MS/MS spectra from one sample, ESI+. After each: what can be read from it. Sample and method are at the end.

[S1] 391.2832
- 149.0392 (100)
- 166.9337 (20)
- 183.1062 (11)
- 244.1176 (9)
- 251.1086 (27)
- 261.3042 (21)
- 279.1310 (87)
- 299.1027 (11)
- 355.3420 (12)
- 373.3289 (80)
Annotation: Tentative composition C24H39O4+. This scan alone may not settle the call. Some main peaks are unassigned, so the spectrum may be mixed. Eluted at 2178 s.

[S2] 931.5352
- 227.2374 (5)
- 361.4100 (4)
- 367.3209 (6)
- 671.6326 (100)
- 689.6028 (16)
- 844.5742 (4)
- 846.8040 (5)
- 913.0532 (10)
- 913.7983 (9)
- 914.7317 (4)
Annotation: Tentative composition C51H80O13P+. This scan alone may not settle the call. Some main peaks are unassigned, so the spectrum may be mixed. Eluted at 2249 s.

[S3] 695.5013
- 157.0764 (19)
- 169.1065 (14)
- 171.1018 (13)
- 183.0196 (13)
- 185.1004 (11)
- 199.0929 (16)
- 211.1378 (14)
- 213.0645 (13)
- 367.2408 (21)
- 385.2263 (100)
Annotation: Low-mass fragments fit 171.1018 C9H15O3+, 157.0764 C10H9N2+. Eluted at 2201 s.

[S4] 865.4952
- 383.2700 (6)
- 385.3033 (1)
- 407.2642 (10)
- 463.2434 (2)
- 481.2394 (60)
- 487.2677 (1)
- 505.1992 (100) [C26H34O8P+]
- 780.6312 (3)
- 806.6865 (1)
- 847.5106 (13)
Annotation: Ion C48H75NaO10P+, likely [M+Na]+ of C48H75O10P; structure open. This scan alone may not settle the call. Confidence 0.75. Eluted at 2141 s.

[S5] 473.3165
- 233.0838 (2)
- 305.1301 (15) [C17H22O3P+]
- 361.1924 (100) [C21H30O3P+]
- 417.2550 (25) [C25H38O3P+]
- 455.3185 (2)
Annotation: Tentative composition C29H46O3P+. Confidence 0.72. Eluted at 2130 s.
Chance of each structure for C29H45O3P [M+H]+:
- CC(C)(C)c1ccc(OP(C)(=O)Oc2ccc(C(C)(C)C)cc2C(C)(C)C)c(C(C)(C)C)c1: 30%
- bis(2,4-ditert-butylphenyl) methyl phosphite, COP(Oc1ccc(C(C)(C)C)cc1C(C)(C)C)Oc1ccc(C(C)(C)C)cc1C(C)(C)C: 11%
- Cc1cc(C(C)(C)C)c(OP(O)Oc2ccc(C(C)(C)C)cc2C(C)(C)C)c(C(C)(C)C)c1: 4%
- Cc1cc(C(C)(C)C)cc(C(C)(C)C)c1OP(O)Oc1ccc(C(C)(C)C)cc1C(C)(C)C: 3%
- something else: 52%

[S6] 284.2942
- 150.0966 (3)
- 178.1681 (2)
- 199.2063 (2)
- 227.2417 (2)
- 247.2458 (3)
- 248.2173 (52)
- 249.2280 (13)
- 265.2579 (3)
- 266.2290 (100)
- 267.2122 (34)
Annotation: Tentative composition C18H38NO+. This scan alone may not settle the call. Some main peaks are unassigned, so the spectrum may be mixed. Eluted at 2317 s.

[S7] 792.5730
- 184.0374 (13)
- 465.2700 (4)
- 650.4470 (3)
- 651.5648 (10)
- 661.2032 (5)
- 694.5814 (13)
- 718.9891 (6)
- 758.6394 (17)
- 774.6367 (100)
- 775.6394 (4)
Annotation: Tentative composition C42H83NO10P+. Some main peaks are unassigned, so the spectrum may be mixed. Eluted at 2286 s.

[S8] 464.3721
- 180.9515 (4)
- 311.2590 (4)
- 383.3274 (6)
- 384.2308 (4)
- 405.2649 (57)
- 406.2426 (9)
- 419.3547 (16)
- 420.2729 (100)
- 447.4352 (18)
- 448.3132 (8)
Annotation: Tentative composition C28H50NO4+. This scan alone may not settle the call. Some main peaks are unassigned, so the spectrum may be mixed. Eluted at 2220 s.

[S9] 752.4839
- 184.0717 (7)
- 334.1088 (2)
- 341.3296 (3)
- 567.3295 (2)
- 598.5887 (2)
- 611.5059 (100) [C40H67O4+]
- 612.3485 (3)
- 654.6385 (5)
- 708.4960 (3)
- 734.6165 (12)
Annotation: Tentative composition C41H71NO9P+. Likely class: Glycerophospholipids. This scan alone may not settle the call. Confidence 0.88. Eluted at 2053 s.

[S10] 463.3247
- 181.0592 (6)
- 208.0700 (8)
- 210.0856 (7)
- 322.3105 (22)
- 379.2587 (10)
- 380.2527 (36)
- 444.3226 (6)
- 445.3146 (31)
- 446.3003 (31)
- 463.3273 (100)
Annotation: Formula candidates: C23H44N4NaO4+ 0.35. Precursor loses NH3 to 446.3003, H2O to 445.3146. Eluted at 2167 s.

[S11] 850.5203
- 91.0542 (19) [C7H7+]
- 95.0855 (14) [C7H11+]
- 109.0647 (14) [C7H9O+]
- 117.0698 (27) [C9H9+]
- 129.0698 (18) [C10H9+]
- 131.0854 (17) [C10H11+]
- 143.0854 (23) [C11H11+]
- 157.1011 (15) [C12H13+]
- 184.0732 (100) [C5H15NO4P+]
- 341.3047 (17) [C21H41O3+]
Annotation: Probably PS 40:7;O, C46H76NO11P, as [M+H]+. Confidence 0.90. Eluted at 1986 s.

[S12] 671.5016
- 91.0542 (100) [C7H7+]
- 93.0699 (66) [C7H9+]
- 95.0856 (51) [C7H11+]
- 105.0699 (72) [C8H9+]
- 117.0698 (54) [C9H9+]
- 119.0854 (90) [C9H11+]
- 131.0853 (67) [C10H11+]
- 133.1011 (58) [C10H13+]
- 145.1009 (42) [C11H13+]
- 671.5024 (44) [C45H67O4+ (precursor)]
Annotation: Tentative composition C45H67O4+. Eluted at 2243 s.

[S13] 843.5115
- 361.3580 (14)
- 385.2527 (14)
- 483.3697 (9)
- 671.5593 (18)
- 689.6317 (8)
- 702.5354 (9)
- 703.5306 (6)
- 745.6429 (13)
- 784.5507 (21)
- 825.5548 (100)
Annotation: Tentative composition C48H76O10P+. This ion alone may not settle the call. Some main peaks are unassigned, so the spectrum may be mixed. Eluted at 2148 s.

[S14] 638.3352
- 314.3372 (1)
- 340.0731 (2)
- 475.1246 (1)
- 526.3256 (3)
- 581.3427 (18)
- 582.3121 (100) [C30H50NO6P2+]
- 583.0235 (1)
- 620.6696 (7)
Annotation: Tentative composition C33H54NO7P2+. This ion alone may not settle the call. Confidence 0.86. Eluted at 2088 s.

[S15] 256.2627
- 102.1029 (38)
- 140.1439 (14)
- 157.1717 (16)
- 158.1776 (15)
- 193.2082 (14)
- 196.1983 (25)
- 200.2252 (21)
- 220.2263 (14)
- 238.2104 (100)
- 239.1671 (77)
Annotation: Tentative composition C16H34NO+. Some main peaks are unassigned, so the spectrum may be mixed. Eluted at 2074 s.

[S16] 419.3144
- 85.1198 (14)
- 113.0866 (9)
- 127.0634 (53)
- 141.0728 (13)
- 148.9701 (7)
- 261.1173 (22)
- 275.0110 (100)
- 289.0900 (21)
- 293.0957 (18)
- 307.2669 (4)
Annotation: Tentative composition C26H43O4+. This ion alone may not settle the call. Some main peaks are unassigned, so the spectrum may be mixed. Eluted at 2215 s.

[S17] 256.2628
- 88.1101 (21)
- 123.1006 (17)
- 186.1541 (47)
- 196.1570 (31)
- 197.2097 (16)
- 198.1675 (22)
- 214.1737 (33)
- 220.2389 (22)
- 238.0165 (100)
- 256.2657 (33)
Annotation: Tentative composition C16H34NO+. This scan alone may not settle the call. Some main peaks are unassigned, so the spectrum may be mixed. Eluted at 2208 s.

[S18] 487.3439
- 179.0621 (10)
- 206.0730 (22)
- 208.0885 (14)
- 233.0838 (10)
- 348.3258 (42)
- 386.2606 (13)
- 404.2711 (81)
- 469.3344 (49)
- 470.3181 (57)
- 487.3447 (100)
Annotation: Formula candidates: C30H48ClN2O+ 0.26. Precursor loses NH3 to 470.3181, H2O to 469.3344. Eluted at 2025 s.

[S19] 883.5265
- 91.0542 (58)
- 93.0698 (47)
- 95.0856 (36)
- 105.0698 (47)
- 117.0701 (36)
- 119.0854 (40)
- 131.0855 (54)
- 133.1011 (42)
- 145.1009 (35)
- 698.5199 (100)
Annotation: Low-mass fragments fit 145.1009 C11H13+, 133.1011 C10H13+, 131.0855 C10H11+, 119.0854 C9H11+, 117.0701 C9H9+, 105.0698 C8H9+, 95.0856 C7H11+, 93.0698 C7H9+, 91.0542 C7H7+. Eluted at 2310 s.

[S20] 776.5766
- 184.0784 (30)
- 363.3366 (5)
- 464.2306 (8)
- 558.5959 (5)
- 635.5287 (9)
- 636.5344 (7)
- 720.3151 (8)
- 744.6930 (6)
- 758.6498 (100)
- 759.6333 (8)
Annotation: Tentative composition C42H83NO9P+. Some main peaks are unassigned, so the spectrum may be mixed. Eluted at 2082 s.

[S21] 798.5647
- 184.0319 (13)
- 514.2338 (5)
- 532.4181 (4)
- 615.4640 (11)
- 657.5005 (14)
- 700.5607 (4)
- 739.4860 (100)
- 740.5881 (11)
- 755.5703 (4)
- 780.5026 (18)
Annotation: Tentative composition C44H81NO9P+. This scan alone may not settle the call. Eluted at 2091 s.

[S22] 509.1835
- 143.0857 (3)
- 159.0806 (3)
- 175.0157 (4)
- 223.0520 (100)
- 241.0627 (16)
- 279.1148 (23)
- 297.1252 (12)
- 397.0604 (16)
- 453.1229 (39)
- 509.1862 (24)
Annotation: Reads as metal adduct ion. Confidence 0.66. Eluted at 2100 s.

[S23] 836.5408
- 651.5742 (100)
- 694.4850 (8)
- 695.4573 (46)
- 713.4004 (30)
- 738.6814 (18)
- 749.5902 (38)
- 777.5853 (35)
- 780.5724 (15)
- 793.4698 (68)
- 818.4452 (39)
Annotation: Tentative composition C46H79NO10P+. Eluted at 2158 s.

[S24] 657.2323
- 274.0905 (100)
- 292.0185 (62) [C8H8N2O10+•]
- 341.2955 (24)
- 374.2906 (43)
- 388.1271 (11)
- 415.2340 (10) [C21H35O8+]
- 485.4297 (11)
- 572.5785 (12)
- 639.4667 (47)
- 640.4227 (15)
Annotation: Tentative composition C25H41N2O18+. Confidence 0.58. Eluted at 2019 s.

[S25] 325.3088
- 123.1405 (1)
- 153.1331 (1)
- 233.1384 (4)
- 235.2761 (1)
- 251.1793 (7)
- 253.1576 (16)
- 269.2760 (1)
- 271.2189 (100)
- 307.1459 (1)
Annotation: Composition C21H41O2+; not identified further. This scan alone may not settle the call. Some main peaks are unassigned, so the spectrum may be mixed. Eluted at 2089 s.

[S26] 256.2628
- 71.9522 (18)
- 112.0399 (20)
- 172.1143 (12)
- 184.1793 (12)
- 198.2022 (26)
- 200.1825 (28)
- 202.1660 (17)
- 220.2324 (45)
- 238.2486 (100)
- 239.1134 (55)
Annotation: Tentative composition C16H34NO+. Some main peaks are unassigned, so the spectrum may be mixed. Eluted at 2008 s.

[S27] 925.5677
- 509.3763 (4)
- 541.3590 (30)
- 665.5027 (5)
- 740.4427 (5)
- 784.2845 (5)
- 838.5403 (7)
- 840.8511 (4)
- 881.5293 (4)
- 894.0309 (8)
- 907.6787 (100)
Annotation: Tentative composition C52H82N2O10P+. This ion alone may not settle the call. Some main peaks are unassigned, so the spectrum may be mixed. Eluted at 2073 s.

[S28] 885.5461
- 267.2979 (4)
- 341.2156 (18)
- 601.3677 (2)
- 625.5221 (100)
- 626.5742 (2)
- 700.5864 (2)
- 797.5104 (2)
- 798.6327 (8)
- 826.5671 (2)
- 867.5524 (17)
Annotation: Tentative composition C47H82O13P+. Eluted at 2050 s.

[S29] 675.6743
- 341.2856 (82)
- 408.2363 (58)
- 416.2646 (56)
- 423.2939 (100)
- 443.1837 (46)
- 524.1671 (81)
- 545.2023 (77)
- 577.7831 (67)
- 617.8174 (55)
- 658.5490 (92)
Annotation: Tentative composition C44H87N2O2+. This ion alone may not settle the call. Eluted at 2179 s.

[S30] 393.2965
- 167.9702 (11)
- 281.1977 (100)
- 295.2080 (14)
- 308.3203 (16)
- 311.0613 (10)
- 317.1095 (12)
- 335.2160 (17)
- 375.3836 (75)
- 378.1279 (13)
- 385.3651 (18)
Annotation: Tentative composition C22H42NaO4+. This scan alone may not settle the call. Eluted at 1952 s.

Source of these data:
Organism or sample type: Mus musculus
Mass spectrometer: LTQ Orbitrap Velos
Treatment: West Nile virus E218A mutant
Strain: C57BL/6J
Extract: MPLEx chloroform/methanol, lipid phase
Method: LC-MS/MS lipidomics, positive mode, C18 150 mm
Material: brain cortex
Time: 2 days
Project: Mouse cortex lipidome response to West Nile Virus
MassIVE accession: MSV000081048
